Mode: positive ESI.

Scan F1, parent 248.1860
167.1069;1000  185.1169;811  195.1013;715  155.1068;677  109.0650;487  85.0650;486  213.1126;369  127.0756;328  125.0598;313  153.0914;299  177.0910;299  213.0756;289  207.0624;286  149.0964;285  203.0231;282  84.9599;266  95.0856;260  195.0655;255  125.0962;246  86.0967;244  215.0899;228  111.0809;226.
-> Ion formula probably C12H26NO4+. Estimated probability 0.90. Elutes at 0.8 min.
Fragment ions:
185.1169 C10H17O3+
167.1069 C10H15O2+
155.1068 C9H15O2+
153.0914 C9H13O2+
149.0964 C10H13O+
127.0756 C7H11O2+
125.0598 C7H9O2+
111.0809 C7H11O+
109.0650 C7H9O+
95.0856 C7H11+
85.0650 C5H9O+

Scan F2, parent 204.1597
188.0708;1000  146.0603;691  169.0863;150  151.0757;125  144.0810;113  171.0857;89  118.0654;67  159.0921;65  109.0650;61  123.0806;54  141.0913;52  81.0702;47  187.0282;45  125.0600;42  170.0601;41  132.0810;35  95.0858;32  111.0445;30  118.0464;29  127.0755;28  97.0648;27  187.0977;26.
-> Ion formula probably C10H22NO3+. A better scan would help confirm this. Much of the strong signal is not assigned to this ion. Elutes at 1.0 min.

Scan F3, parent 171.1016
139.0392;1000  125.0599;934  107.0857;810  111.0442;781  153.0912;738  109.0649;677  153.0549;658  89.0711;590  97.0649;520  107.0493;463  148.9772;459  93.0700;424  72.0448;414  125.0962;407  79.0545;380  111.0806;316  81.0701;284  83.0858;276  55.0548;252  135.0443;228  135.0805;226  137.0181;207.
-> Ion C9H15O3+, likely [M+H]+ of C9H14O3; structure open. Estimated probability 0.86. Elutes at 1.1 min.
Fragment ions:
153.0912 C9H13O2+
125.0599 C7H9O2+
111.0806 C7H11O+
111.0442 C6H7O2+
109.0649 C7H9O+
107.0857 C8H11+
107.0493 C7H7O+
97.0649 C6H9O+
93.0700 C7H9+
83.0858 C6H11+
81.0701 C6H9+
79.0545 C6H7+
55.0548 C4H7+

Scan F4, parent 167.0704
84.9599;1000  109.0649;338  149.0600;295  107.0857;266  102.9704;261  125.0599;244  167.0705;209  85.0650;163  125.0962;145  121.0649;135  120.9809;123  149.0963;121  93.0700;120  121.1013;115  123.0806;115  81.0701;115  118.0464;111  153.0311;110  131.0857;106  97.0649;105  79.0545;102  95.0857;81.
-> Ion C9H11O3+, likely [M+H]+ of C9H10O3; structure open. Elutes at 0.9 min.

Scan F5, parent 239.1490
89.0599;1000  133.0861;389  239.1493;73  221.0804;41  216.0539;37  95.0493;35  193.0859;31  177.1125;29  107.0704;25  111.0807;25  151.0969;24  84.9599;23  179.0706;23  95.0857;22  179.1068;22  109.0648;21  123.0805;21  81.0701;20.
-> [M+H]+ of C10H22O6, probably pentaethylene glycol, OCCOCCOCCOCCOCCO. Estimated probability 0.87. Elutes at 1.1 min.
Fragment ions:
239.1493 C10H23O6+ (precursor)
89.0599 C4H9O2+
Chance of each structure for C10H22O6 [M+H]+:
pentaethylene glycol, OCCOCCOCCOCCOCCO: 87%
not listed: 13%

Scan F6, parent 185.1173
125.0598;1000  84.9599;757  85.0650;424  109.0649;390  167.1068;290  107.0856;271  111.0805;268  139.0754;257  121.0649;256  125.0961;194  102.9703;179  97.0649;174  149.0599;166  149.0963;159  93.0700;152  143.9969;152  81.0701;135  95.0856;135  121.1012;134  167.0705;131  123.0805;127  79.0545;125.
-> Ion C10H17O3+, likely [M+H]+ of C10H16O3; structure open. Estimated probability 0.84. Elutes at 1.1 min.
Fragment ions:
167.1068 C10H15O2+
149.0963 C10H13O+
139.0754 C8H11O2+
125.0598 C7H9O2+
121.0649 C8H9O+
111.0805 C7H11O+
109.0649 C7H9O+
107.0856 C8H11+
97.0649 C6H9O+
95.0856 C7H11+
93.0700 C7H9+
85.0650 C5H9O+
81.0701 C6H9+
79.0545 C6H7+

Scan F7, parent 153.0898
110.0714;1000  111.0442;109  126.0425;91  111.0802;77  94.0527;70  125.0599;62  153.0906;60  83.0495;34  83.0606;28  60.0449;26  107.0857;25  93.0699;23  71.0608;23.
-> Ion C9H13O2+, likely [M+H]+ of C9H12O2; structure open. Elutes at 0.3 min.

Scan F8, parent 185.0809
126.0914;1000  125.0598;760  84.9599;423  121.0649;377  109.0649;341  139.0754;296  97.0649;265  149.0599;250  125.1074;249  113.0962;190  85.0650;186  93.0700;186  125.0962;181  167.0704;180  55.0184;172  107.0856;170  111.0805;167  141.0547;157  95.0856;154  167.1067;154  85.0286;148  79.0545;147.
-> The ion is C9H13O4+. Estimated probability 0.95. Elutes at 0.8 min.
Fragment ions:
167.0704 C9H11O3+
149.0599 C9H9O2+
141.0547 C7H9O3+
139.0754 C8H11O2+
125.0598 C7H9O2+
121.0649 C8H9O+
113.0962 C7H13O+
111.0805 C7H11O+
109.0649 C7H9O+
107.0856 C8H11+
97.0649 C6H9O+
95.0856 C7H11+
93.0700 C7H9+
85.0650 C5H9O+
85.0286 C4H5O2+
79.0545 C6H7+
55.0184 C3H3O+

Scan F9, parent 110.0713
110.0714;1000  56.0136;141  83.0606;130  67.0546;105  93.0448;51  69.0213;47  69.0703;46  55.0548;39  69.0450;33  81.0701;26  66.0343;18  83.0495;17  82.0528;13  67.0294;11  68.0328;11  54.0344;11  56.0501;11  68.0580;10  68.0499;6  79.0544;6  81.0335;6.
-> Ion C5H8N3+, likely [M+H]+ of C5H7N3; structure open. Elutes at 0.3 min.

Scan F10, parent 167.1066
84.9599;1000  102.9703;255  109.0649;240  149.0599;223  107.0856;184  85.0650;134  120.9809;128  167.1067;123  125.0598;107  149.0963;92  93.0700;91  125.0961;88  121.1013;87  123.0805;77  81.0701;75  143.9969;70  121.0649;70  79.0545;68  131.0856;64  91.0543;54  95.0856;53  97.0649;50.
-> Ion C10H15O2+, likely [M+H]+ of C10H14O2; structure open. Much of the strong signal is not assigned to this ion. Elutes at 1.1 min.

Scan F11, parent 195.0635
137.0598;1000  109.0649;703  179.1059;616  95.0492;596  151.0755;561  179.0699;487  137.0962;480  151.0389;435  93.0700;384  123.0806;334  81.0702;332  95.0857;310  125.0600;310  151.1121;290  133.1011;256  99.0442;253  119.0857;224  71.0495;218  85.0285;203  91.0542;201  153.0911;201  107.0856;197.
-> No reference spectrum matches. No confident formula. Low-mass fragments fit 125.0600 C7H9O2+, 119.0857 C9H11+, 109.0649 C7H9O+, 107.0856 C8H11+, 99.0442 C5H7O2+, 95.0857 C7H11+, 95.0492 C6H7O+, 93.0700 C7H9+, 91.0542 C7H7+, 85.0285 C4H5O2+, 81.0702 C6H9+, 71.0495 C4H7O+. Elutes at 1.1 min.

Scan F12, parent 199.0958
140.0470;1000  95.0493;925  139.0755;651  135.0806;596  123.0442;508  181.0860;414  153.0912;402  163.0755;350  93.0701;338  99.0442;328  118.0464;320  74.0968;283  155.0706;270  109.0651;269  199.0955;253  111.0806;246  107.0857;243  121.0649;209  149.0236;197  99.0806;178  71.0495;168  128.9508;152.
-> Ion C10H15O4+, likely [M+H]+ of C10H14O4; structure open. A better scan would help confirm this. Estimated probability 0.73. Elutes at 0.9 min.
Fragment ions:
199.0955 C10H15O4+ (precursor)
181.0860 C10H13O3+
163.0755 C10H11O2+
155.0706 C8H11O3+
153.0912 C9H13O2+
140.0470 C7H8O3+•
139.0755 C8H11O2+
123.0442 C7H7O2+
121.0649 C8H9O+
111.0806 C7H11O+
109.0651 C7H9O+
107.0857 C8H11+
99.0806 C6H11O+
99.0442 C5H7O2+
95.0493 C6H7O+
93.0701 C7H9+
71.0495 C4H7O+

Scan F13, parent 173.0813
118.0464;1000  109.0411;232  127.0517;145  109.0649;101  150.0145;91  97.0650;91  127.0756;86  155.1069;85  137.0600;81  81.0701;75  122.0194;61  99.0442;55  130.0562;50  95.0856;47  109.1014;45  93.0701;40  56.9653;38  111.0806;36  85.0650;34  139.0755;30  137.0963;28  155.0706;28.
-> Ion formula probably C8H13O4+. A better scan would help confirm this. Much of the strong signal is not assigned to this ion. Elutes at 0.9 min.

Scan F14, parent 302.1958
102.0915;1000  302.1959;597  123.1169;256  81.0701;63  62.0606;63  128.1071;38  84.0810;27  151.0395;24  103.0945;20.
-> [M+H]+ of C15H27NO5; best candidate, uncertain: CC1(C)CC(OC(=O)CCC(=O)O)CC(C)(C)N1CCO. Estimated probability 0.65. Elutes at 0.8 min.
Fragment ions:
302.1959 C15H28NO5+ (precursor)
123.1169 C9H15+
102.0915 C5H12NO+
81.0701 C6H9+
62.0606 C2H8NO+
Chance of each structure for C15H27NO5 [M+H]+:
CC1(C)CC(OC(=O)CCC(=O)O)CC(C)(C)N1CCO: 65%
CC1(C)CC(O)CC(C)(C)N1CCOC(=O)CCC(=O)O: 5%
CCON1C(C)(C)CC(OC(=O)CCC(=O)O)CC1(C)C: 4%
CC(O)N1C(C)(C)CC(OC(=O)CCC(=O)O)CC1(C)C: 3%
not listed: 23%

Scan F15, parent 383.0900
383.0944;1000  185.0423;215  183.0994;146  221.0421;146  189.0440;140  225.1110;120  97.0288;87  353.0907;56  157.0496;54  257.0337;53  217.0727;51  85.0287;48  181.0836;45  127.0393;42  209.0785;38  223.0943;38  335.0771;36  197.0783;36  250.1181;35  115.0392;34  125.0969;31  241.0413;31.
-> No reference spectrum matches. No confident formula. Low-mass fragments fit 127.0393 C6H7O3+, 115.0392 C5H7O3+, 97.0288 C5H5O2+, 85.0287 C4H5O2+. Elutes at 0.9 min.

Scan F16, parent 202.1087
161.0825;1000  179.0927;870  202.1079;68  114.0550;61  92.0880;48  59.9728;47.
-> Ion formula probably C10H12N5+. Estimated probability 0.65. Elutes at 0.3 min.
Fragment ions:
202.1079 C10H12N5+ (precursor)
161.0825 C8H9N4+

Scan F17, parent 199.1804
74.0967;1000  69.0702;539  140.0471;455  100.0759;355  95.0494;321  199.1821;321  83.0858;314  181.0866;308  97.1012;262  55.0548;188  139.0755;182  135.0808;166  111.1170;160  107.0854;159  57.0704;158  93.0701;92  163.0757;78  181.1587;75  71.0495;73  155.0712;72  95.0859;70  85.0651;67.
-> Ion C11H23N2O+, likely [M+H]+ of C11H22N2O; structure open. Estimated probability 0.77. Elutes at 0.5 min.
Fragment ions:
199.1821 C11H23N2O+ (precursor)
111.1170 C8H15+
107.0854 C8H11+
100.0759 C5H10NO+
97.1012 C7H13+
95.0859 C7H11+
95.0494 C6H7O+
93.0701 C7H9+
85.0651 C5H9O+
83.0858 C6H11+
74.0967 C4H12N+
71.0495 C4H7O+
69.0702 C5H9+
57.0704 C4H9+
55.0548 C4H7+

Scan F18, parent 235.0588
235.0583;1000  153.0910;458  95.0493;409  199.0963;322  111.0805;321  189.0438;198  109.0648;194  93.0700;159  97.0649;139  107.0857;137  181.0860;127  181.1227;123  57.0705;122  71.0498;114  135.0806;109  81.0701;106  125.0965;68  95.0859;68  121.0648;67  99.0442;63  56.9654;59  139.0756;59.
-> Ion formula probably C10H12NaO5+. Estimated probability 0.79. Elutes at 1.0 min.
Fragment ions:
235.0583 C10H12NaO5+ (precursor)
139.0756 C8H11O2+
121.0648 C8H9O+
111.0805 C7H11O+
109.0648 C7H9O+
107.0857 C8H11+
99.0442 C5H7O2+
97.0649 C6H9O+
95.0859 C7H11+
95.0493 C6H7O+
93.0700 C7H9+
81.0701 C6H9+
71.0498 C4H7O+
57.0705 C4H9+

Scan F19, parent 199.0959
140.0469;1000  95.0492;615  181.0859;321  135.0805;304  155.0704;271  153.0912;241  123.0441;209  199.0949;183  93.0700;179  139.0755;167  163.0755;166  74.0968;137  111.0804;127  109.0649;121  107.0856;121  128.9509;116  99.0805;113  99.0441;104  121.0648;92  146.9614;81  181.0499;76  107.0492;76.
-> Ion formula probably C10H15O4+. A better scan would help confirm this. Estimated probability 0.90. Elutes at 1.1 min.
Fragment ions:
199.0949 C10H15O4+ (precursor)
181.0859 C10H13O3+
163.0755 C10H11O2+
155.0704 C8H11O3+
153.0912 C9H13O2+
140.0469 C7H8O3+•
139.0755 C8H11O2+
123.0441 C7H7O2+
121.0648 C8H9O+
111.0804 C7H11O+
109.0649 C7H9O+
107.0856 C8H11+
107.0492 C7H7O+
99.0805 C6H11O+
99.0441 C5H7O2+
95.0492 C6H7O+
93.0700 C7H9+

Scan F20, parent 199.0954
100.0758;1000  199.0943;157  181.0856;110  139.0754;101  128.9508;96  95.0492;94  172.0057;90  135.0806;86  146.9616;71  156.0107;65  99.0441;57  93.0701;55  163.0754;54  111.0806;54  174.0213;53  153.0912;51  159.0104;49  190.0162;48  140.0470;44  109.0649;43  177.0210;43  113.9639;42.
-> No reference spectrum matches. No confident formula. Losses from the precursor: H2O to 181.0856, C2H4O2 to 139.0754. Low-mass fragments fit 111.0806 C7H11O+, 99.0441 C5H7O2+, 95.0492 C6H7O+, 93.0701 C7H9+. Elutes at 0.5 min.

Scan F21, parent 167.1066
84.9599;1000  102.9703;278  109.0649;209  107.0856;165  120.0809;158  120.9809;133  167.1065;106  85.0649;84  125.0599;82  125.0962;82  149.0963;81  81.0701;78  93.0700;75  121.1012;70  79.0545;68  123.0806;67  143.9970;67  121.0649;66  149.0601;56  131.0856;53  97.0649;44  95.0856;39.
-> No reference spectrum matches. No confident formula. Losses from the precursor: C2H4O2 to 107.0856. Low-mass fragments fit 149.0963 C10H13O+, 125.0599 C7H9O2+, 121.0649 C8H9O+, 120.0809 C8H10N+, 109.0649 C7H9O+, 107.0856 C8H11+, 93.0700 C7H9+, 85.0649 C5H9O+, 81.0701 C6H9+, 79.0545 C6H7+. Elutes at 0.7 min.

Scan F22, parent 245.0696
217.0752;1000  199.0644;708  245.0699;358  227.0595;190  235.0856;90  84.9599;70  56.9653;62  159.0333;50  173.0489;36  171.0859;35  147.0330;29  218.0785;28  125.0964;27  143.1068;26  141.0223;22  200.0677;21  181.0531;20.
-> Reads as metal adduct ion. Estimated probability 0.85. Elutes at 1.0 min.

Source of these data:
Organism: Homo sapiens
MS platform: Q Exactive
Preparation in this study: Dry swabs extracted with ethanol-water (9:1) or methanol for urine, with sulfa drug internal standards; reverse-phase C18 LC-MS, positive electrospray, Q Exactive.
Sample: material: oral cavity; method: C18 positive ESI, Q Exactive; clinical group: healthy; extract: ethanol-water (9:1)
Title: Amerindians UrbanizationGradient
Accession: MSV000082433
